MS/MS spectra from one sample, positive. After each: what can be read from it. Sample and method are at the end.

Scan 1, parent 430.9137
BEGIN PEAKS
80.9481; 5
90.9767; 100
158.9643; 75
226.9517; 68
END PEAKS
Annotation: Reads as salt cluster ion (C6H6O12Na7+). tR 13.1 min.

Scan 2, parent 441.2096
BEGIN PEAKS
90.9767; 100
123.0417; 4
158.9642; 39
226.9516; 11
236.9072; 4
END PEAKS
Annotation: The ion is C20H34NaO9+. A better scan would help confirm this. Some main peaks are unassigned, so the spectrum may be mixed. tR 13.1 min.

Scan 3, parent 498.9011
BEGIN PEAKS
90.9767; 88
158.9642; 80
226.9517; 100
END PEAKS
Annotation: Reads as salt cluster ion (C7H3O10F6Na6+). tR 13.1 min.

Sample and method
Source given for the study: environmental samples
MS platform: Q Exactive
Preparation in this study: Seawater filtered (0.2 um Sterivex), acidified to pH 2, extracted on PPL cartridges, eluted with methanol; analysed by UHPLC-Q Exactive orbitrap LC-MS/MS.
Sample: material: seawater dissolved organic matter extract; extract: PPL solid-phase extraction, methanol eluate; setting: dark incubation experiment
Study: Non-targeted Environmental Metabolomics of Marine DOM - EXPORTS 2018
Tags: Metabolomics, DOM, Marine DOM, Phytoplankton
